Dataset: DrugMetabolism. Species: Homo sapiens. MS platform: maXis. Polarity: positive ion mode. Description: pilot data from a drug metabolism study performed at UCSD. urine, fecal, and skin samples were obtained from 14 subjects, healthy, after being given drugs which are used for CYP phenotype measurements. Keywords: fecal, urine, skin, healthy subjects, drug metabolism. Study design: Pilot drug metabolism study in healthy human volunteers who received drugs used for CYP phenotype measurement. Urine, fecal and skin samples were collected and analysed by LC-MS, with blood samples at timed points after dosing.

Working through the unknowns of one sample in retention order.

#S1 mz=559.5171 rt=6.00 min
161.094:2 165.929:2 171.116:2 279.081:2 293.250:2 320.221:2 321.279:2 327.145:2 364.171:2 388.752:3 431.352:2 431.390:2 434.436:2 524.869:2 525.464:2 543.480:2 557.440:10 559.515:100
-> Tentative composition C34H68N2NaO2+. This ion alone may not settle the call.

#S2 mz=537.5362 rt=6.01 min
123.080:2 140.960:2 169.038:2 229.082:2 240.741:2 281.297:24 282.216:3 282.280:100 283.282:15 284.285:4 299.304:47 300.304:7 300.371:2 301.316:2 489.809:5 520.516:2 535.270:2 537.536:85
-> [M+H]+ of C34H68N2O2; a weak lead is N-[2-(hexadecanoylamino)ethyl]hexadecanamide, CCCCCCCCCCCCCCCC(=O)NCCNC(=O)CCCCCCCCCCCCCCC or something close to it. Class: Fatty Acyls. A better scan would help confirm this.
Peak assignments: 282.280 C18H36NO+; 299.304 C18H39N2O+; 537.536 precursor
Candidates for C34H68N2O2 [M+H]+, with the chance of each: 0.63 N-[2-(hexadecanoylamino)ethyl]hexadecanamide, CCCCCCCCCCCCCCCC(=O)NCCNC(=O)CCCCCCCCCCCCCCC; 0.37 something else

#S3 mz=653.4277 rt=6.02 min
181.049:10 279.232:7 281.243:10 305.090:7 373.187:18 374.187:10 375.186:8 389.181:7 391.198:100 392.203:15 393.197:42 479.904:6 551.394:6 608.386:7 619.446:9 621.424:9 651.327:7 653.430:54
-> Ranked ion formulas (unconfirmed): C35H62N2O7P+ 0.10. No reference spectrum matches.

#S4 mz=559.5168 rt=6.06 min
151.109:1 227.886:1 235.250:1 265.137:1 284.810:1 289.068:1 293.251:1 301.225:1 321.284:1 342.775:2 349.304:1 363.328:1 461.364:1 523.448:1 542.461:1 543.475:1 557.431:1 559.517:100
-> The ion is C34H68N2NaO2+. This ion alone may not settle the call.

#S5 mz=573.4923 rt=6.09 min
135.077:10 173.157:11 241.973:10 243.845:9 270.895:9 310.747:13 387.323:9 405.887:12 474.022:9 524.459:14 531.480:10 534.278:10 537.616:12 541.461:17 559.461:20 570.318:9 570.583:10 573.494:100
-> Mass differences fit CH4O to 541.461, C2H2O to 531.480. No confident formula. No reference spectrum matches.

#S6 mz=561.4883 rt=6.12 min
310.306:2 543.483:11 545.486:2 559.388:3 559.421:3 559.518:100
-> Tentative composition C36H65O4+. A better scan would help confirm this. Much of the strong signal is not assigned to this ion.

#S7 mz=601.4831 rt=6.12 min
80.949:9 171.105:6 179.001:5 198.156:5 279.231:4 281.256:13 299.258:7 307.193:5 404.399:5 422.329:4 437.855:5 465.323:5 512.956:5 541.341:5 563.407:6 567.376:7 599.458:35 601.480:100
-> Tentative composition C38H65O5+.

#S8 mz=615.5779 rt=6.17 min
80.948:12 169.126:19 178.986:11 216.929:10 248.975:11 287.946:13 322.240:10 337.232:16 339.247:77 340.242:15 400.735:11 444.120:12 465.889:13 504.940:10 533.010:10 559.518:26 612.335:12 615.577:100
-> Tentative composition C38H76N2NaO2+. This ion alone may not settle the call. Much of the strong signal is not assigned to this ion.

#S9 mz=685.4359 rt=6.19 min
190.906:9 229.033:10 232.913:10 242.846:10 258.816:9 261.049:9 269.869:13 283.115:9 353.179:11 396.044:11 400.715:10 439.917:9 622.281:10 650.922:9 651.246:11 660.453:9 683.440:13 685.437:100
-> The ion is C42H63NaO4P+. This ion alone may not settle the call.

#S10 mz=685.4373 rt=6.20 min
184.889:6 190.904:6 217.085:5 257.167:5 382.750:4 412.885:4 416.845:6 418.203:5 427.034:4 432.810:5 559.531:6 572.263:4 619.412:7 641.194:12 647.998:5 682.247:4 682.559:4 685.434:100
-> Tentative composition C42H63NaO4P+. This ion alone may not settle the call.

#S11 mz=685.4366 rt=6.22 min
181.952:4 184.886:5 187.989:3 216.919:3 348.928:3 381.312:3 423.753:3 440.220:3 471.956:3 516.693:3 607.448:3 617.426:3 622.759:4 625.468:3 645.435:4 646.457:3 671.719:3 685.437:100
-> The ion is C42H63NaO4P+. This ion alone may not settle the call.

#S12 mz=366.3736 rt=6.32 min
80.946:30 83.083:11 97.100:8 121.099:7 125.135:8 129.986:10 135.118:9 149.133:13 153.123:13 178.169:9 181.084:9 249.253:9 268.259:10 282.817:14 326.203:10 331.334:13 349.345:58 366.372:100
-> Tentative composition C24H48NO+.

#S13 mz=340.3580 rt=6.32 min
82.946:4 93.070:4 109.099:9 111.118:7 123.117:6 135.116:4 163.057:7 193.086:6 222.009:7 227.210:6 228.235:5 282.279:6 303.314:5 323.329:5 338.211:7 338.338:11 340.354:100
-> Tentative composition C22H46NO+.

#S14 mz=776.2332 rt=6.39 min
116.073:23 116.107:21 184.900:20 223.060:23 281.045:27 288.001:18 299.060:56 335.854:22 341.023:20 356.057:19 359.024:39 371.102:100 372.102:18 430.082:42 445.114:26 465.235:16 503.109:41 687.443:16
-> Likely siloxane background ion. A better scan would help confirm this.

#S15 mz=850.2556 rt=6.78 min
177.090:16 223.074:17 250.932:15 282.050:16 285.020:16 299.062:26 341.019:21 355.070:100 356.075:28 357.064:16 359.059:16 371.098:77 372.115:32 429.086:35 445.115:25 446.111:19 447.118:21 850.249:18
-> Likely siloxane background ion. A better scan would help confirm this.

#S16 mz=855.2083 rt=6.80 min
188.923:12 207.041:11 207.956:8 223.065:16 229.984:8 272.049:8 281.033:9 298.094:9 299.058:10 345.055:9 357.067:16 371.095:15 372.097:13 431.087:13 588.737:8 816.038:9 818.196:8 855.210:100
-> Tentative composition C42H40NaO18+. A better scan would help confirm this.
Peak assignments: 207.041 C12H8NaO2+; 855.210 precursor

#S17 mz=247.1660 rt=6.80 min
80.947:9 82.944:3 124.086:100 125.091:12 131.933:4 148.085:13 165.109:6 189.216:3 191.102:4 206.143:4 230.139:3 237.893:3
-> Tentative composition C12H19N6+. A better scan would help confirm this.
Peak assignments: 124.086 C6H10N3+; 148.085 C8H10N3+; 191.102 C8H11N6+

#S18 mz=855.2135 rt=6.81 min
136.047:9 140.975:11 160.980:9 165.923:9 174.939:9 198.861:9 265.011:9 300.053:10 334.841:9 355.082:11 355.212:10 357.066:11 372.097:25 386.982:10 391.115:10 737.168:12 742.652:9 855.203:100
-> Tentative composition C42H40NaO18+. A better scan would help confirm this.

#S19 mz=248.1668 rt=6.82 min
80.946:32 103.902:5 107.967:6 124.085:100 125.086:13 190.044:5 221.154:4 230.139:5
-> Tentative composition C12H19N6+. The selected precursor is its M+1 isotope peak.

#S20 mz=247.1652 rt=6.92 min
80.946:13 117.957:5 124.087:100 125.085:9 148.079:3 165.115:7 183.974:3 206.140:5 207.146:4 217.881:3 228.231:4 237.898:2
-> Tentative composition C12H19N6+. A better scan would help confirm this.
Peak assignments: 124.087 C6H10N3+; 206.140 C10H16N5+

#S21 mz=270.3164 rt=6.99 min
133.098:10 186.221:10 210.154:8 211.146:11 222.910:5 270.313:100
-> Tentative composition C18H40N+.

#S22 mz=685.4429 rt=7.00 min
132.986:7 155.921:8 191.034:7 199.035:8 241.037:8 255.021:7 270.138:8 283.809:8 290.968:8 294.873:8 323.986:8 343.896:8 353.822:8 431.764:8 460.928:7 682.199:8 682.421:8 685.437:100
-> Tentative composition C42H63NaO4P+. This ion alone may not settle the call.

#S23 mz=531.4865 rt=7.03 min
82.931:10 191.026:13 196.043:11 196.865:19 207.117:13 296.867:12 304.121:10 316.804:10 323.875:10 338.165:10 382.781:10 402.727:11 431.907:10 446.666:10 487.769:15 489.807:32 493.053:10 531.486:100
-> The ion is C32H64N2NaO2+. This ion alone may not settle the call. Much of the strong signal is not assigned to this ion.

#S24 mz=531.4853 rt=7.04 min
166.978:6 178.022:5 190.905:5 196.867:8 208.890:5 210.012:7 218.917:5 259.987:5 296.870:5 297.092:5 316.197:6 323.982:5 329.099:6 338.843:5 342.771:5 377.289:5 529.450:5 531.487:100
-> The ion is C32H64N2NaO2+. This ion alone may not settle the call.

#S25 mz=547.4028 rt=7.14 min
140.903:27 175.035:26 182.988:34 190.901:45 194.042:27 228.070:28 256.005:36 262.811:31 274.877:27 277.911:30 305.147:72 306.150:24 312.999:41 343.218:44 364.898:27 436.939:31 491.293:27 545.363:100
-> Tentative composition C33H55O6+. A better scan would help confirm this. Much of the strong signal is not assigned to this ion.
